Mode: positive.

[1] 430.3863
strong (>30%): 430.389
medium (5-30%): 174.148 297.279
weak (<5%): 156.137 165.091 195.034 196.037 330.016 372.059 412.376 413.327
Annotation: Tentative formulas, best first: C25H52NO4+, score 0.65. The first would be C25H51NO4 as [M+H]+. Under C25H52NO4+: main product ions: 297.279 C19H37O2+, 174.148 C9H20NO2+, 165.091 C10H13O2+. It comes off at 242 s.

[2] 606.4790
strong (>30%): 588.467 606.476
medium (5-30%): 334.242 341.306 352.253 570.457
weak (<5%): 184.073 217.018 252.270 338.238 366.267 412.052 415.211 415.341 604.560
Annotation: Tentative composition C33H68NO6S+. It comes off at 263 s.
Peak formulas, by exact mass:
m/z 334.242 C17H36NO3S+
m/z 341.306 C21H41O3+
m/z 352.253 C17H38NO4S+
m/z 570.457 C33H64NO4S+ (loss of 2 H2O)
m/z 588.467 C33H66NO5S+ (loss of H2O)
m/z 606.476 precursor

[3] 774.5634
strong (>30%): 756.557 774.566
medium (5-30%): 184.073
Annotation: Likely the lipid PC 34:2;O (C42H80NO9P, [M+H]+). It comes off at 267 s.
Peak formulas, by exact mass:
m/z 184.073 C5H15NO4P+
m/z 756.557 C42H79NO8P+ (loss of H2O)
m/z 774.566 precursor

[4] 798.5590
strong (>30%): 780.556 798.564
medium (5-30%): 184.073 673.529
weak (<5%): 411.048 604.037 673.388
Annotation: A weak lead: PC 36:4;O, C44H80NO9P, [M+H]+. It comes off at 272 s.
Peak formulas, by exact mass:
m/z 184.073 C5H15NO4P+
m/z 780.556 C44H79NO8P+ (loss of H2O)
m/z 798.564 precursor

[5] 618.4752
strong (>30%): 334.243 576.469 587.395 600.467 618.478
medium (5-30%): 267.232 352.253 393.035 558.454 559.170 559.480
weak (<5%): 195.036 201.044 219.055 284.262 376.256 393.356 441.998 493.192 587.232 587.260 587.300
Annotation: Tentative composition C34H68NO6S+. Likely class: Fatty Acyls. It comes off at 274 s.
Peak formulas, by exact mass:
m/z 267.232 C17H31O2+
m/z 334.243 C17H36NO3S+
m/z 352.253 C17H38NO4S+
m/z 558.454 C32H64NO4S+ (loss of C2H4O2)
m/z 576.469 C32H66NO5S+ (loss of C2H2O)
m/z 600.467 C34H66NO5S+ (loss of H2O)
m/z 618.478 precursor
Candidates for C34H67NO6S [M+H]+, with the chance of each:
Flavocristamide A, CC(C)CCCCCCCCCC=CC(O)C(CS(=O)(=O)O)NC(=O)CC(O)CCCCCCCCCCCC(C)C 15%
CC(C)CCCCCCCC=CCCC(O)CC(=O)NC(CS(=O)(=O)O)C(O)CCCCCCCCCCCC(C)C 4%
CCCCCCC=CCCC(O)C(=O)NC(CS(=O)(=O)O)C(O)CCCCCCCCCCCCCCCCCCC 4%
other 77%

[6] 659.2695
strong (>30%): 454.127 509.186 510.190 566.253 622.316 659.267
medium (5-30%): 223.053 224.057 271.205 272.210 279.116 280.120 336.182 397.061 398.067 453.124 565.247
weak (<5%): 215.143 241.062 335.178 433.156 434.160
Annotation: Tentative composition C33H50KO7P2+. It comes off at 283 s.

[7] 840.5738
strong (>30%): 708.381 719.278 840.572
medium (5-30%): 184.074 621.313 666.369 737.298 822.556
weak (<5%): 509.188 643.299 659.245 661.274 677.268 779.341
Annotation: Tentative composition C46H83NO10P+. Some main peaks are unassigned, so the spectrum may be mixed. It comes off at 284 s.

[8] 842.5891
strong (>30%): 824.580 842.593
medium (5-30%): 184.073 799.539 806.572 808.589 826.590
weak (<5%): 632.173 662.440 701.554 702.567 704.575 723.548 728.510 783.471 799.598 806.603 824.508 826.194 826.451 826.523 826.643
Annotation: Tentative composition C46H85NO10P+. This ion alone may not settle the call. It comes off at 316 s.
Peak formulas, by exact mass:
m/z 184.073 C5H15NO4P+
m/z 799.539 C43H78NO10P+•
m/z 806.572 C46H81NO8P+ (loss of 2 H2O)
m/z 824.580 C46H83NO9P+ (loss of H2O)
m/z 842.593 precursor

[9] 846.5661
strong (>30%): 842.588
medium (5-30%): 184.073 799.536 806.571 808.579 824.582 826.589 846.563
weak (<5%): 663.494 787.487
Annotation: Tentative composition C46H82NNaO9P+. This ion alone may not settle the call. Some main peaks are unassigned, so the spectrum may be mixed. It comes off at 317 s.

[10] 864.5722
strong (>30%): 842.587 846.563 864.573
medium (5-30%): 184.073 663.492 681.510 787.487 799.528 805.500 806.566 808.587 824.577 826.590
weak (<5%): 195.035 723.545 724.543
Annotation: Losses from the precursor: H2O to 846.563, C3H9N to 805.500. It comes off at 317 s.

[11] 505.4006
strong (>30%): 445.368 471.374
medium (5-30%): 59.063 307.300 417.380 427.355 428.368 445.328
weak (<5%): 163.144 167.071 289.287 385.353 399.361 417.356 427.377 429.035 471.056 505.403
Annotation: Tentative formulas, best first: C30H53N2O4+, score 0.42. It comes off at 328 s.

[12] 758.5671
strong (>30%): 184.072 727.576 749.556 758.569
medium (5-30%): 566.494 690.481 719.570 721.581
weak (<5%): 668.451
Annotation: Tentative composition C42H81NO8P+. Some main peaks are unassigned, so the spectrum may be mixed. It comes off at 329 s.

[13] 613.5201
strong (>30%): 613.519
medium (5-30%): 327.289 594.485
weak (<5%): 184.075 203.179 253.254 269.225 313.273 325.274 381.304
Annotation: Tentative composition C40H69O4+. It comes off at 333 s.

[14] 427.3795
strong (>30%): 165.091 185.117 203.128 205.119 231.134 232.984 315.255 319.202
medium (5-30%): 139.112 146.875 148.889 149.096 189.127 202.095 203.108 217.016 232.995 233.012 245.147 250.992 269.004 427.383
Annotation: Likely formula C26H50O4 ([M+H]+, ion C26H51O4+). It comes off at 338 s.

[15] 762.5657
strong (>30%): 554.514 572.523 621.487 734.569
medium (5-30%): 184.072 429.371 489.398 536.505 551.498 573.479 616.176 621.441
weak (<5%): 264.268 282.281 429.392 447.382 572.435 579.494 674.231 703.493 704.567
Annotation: A weak lead: PS O-35:1, C41H80NO9P, [M+H]+. It comes off at 340 s.
Peak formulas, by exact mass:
m/z 184.072 C9H12O4+•
m/z 282.281 C18H36NO+
m/z 536.505 C34H66NO3+
m/z 554.514 C34H68NO4+
m/z 572.523 C34H70NO5+
m/z 621.487 C34H70O7P+
m/z 734.569 C40H81NO8P+ (loss of CO)

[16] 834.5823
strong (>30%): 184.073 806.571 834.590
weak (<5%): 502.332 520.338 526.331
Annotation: Likely the lipid PC 36:2;O3 (C44H84NO11P, [M+H]+). It comes off at 349 s.
Peak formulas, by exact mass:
m/z 184.073 C5H15NO4P+
m/z 834.590 precursor

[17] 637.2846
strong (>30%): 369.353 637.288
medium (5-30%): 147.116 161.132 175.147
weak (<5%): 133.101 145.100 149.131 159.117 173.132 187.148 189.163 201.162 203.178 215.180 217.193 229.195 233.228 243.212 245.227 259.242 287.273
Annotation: Tentative formulas, best first: C30H46NaO13+, score 0.09. It comes off at 358 s.

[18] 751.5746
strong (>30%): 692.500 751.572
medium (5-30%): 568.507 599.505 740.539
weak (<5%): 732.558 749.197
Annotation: Likely the lipid SM 36:2;O2 (C41H81N2O6P, [M+Na]+). It comes off at 358 s.
Peak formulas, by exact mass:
m/z 692.500 C38H72NNaO6P+ (loss of C3H9N)
m/z 751.572 precursor

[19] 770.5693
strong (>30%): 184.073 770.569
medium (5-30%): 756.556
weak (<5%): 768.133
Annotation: Tentative composition C43H81NO8P+. It comes off at 358 s.
Peak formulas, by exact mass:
m/z 184.073 C5H15NO4P+
m/z 756.556 C42H79NO8P+ (loss of CH2)
m/z 770.569 precursor

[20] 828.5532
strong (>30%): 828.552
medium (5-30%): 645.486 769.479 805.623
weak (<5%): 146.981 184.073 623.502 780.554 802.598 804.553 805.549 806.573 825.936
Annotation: Likely formula C46H80NO8P ([M+Na]+, ion C46H80NNaO8P+). Likely class: Glycerophospholipids. It comes off at 362 s.
Peak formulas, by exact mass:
m/z 769.479 C43H71NaO8P+ (loss of C3H9N)
m/z 828.552 precursor

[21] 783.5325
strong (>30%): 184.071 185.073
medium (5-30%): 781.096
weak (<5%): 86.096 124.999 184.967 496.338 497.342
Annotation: Tentative composition C42H76N2O9P+. It comes off at 371 s.

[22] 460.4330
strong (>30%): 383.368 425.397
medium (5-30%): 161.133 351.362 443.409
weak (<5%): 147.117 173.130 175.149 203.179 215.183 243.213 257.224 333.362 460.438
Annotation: Losses from the precursor: NH3 to 443.409, H2O + NH3 to 425.397. Small ions: 161.133 C12H17+. It comes off at 378 s.

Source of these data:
Source: Mus musculus
Treatment: Mediterranean diet (maternal)
Time: 10.1 months of age
Method: QTOF positive mode
Material: plasma
Title: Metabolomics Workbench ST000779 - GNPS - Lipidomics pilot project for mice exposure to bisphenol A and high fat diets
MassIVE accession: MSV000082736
